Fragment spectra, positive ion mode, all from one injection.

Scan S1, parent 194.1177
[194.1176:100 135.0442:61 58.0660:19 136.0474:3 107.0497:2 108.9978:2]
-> [M]+ of C11H16NO2; best candidate, uncertain: (4-carboxyphenyl)methyl-trimethylazanium, C[N+](C)(C)Cc1ccc(C(=O)O)cc1. Confidence 0.58. It comes off at 8.8 min.
Candidates for C11H16NO2 [M]+, with the chance of each: (4-carboxyphenyl)methyl-trimethylazanium, C[N+](C)(C)Cc1ccc(C(=O)O)cc1, p=58% | (3-carboxyphenyl)methyl-trimethylazanium, C[N+](C)(C)Cc1cccc(C(=O)O)c1, p=6% | none of these, p=36%
Assigned peaks: 194.1176 C11H16NO2+ (precursor) | 135.0442 C8H7O2+ (loss of C3H9N) | 58.0660 C3H8N+

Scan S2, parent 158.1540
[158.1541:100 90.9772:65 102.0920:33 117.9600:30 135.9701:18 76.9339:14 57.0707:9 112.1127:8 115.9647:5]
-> C9H20NO+; most likely C9H19NO as [M+H]+. No structure assigned. It comes off at 9.0 min.

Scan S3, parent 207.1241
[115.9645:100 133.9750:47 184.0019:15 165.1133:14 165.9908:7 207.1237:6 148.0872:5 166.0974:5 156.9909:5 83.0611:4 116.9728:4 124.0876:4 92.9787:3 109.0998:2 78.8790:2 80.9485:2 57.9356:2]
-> Composition C10H15N4O+; not identified further. Another ion of the same compound would help confirm this. Some main peaks are unassigned, so the spectrum may be mixed. It comes off at 8.9 min.

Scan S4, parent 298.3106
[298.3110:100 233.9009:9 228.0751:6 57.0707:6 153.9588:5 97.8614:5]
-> Tentative composition C19H40NO+. It comes off at 8.6 min.

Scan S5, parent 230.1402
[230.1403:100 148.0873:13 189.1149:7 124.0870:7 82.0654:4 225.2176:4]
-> Composition C12H16N5+; not identified further. Likely class: Diazines. A better scan would help confirm this. Confidence 0.97. It comes off at 8.6 min.
Assigned peaks: 230.1403 C12H16N5+ (precursor) | 148.0873 C8H10N3+ (loss of C4H6N2) | 124.0870 C6H10N3+ | 82.0654 C5H8N+

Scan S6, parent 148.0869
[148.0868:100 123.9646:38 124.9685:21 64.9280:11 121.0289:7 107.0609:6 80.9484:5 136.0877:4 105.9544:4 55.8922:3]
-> Tentative composition C8H10N3+. It comes off at 9.2 min.

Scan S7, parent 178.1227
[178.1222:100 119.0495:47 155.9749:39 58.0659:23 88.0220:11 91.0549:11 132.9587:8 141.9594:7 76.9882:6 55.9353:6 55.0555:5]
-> Composition C11H16NO+; not identified further. It comes off at 9.1 min.

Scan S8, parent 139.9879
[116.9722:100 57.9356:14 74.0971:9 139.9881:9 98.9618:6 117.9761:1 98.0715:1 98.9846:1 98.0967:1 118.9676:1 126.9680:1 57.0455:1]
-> Probably not a sample metabolite as such: nickel adduct ion, NiC4H6N2+. Confidence 0.60. It comes off at 9.1 min.

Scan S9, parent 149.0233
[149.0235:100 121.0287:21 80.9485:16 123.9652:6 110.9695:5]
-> Composition C8H5O3+; not identified further. It comes off at 9.1 min.

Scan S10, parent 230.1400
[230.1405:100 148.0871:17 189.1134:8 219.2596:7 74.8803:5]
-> Tentative composition C12H16N5+. Confidence 0.64. It comes off at 9.1 min.
Assigned peaks: 230.1405 C12H16N5+ (precursor) | 189.1134 C10H13N4+ (loss of C2H3N) | 148.0871 C8H10N3+ (loss of C4H6N2)

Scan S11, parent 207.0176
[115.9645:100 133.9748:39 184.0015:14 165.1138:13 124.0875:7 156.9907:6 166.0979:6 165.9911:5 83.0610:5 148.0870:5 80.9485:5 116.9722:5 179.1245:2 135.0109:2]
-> No annotation. It comes off at 8.9 min.

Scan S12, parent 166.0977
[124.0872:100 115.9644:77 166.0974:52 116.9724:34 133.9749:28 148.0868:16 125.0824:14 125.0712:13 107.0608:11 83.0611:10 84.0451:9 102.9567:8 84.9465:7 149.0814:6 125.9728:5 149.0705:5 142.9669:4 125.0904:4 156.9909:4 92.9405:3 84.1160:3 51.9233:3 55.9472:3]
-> Composition C8H12N3O+; not identified further. A better scan would help confirm this. It comes off at 8.8 min.

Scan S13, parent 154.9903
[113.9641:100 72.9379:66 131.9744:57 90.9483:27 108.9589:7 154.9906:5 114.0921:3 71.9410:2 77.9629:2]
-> Reads as inorganic or metal-containing ion. Confidence 0.80. It comes off at 8.6 min.

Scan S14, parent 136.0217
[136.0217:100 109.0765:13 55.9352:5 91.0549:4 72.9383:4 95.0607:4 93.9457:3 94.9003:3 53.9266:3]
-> No confident match or formula. It comes off at 8.9 min.

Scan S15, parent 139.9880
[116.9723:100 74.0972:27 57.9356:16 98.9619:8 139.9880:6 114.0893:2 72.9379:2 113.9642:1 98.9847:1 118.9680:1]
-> Reads as inorganic or metal-containing ion. Confidence 0.80. It comes off at 8.6 min.

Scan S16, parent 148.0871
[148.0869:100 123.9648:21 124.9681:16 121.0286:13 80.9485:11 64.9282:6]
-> Tentative composition C8H10N3+. A better scan would help confirm this. It comes off at 8.7 min.

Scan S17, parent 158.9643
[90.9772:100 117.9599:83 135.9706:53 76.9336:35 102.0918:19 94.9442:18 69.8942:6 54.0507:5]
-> Reads as inorganic or metal-containing ion. Confidence 0.80. It comes off at 8.4 min.

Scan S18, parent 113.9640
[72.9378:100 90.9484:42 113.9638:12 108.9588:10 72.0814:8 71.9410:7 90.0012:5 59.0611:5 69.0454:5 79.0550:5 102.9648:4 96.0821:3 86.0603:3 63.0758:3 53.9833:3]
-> Probably not a sample metabolite as such: iron adduct ion, FeC2H4NO+. Confidence 0.97. It comes off at 8.7 min.

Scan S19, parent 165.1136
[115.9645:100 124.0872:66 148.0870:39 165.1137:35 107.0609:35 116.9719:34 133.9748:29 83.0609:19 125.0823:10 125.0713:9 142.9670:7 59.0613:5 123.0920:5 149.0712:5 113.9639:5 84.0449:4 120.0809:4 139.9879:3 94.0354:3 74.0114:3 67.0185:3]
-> Tentative composition C8H13N4+. Confidence 0.88. It comes off at 8.6 min.
Assigned peaks: 165.1137 C8H13N4+ (precursor) | 148.0870 C8H10N3+ (loss of NH3) | 125.0823 C5H9N4+ (loss of C3H4) | 124.0872 C6H10N3+ (loss of C2H3N) | 123.0920 C7H11N2+ (loss of CH2N2) | 107.0609 C6H7N2+ (loss of C2H6N2) | 83.0609 C4H7N2+ (loss of C4H6N2) | 59.0613 C2H7N2+

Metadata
Sample origin: Rattus norvegicus
Mass spectrometer: Q Exactive
This injection: material: blood plasma; strain: Sprague Dawley; method: C18 reverse phase, positive mode, Q Exactive; latitude and longitude as deposited: 42.06 N, 87.67 W; time: time point 4; sleep: sleep deprivation; extract: methanol-water methanol-water (4:1); treatment: prebiotic diet (GOS and polydextrose)
Dataset: ONR Primary - Stool and Plasma
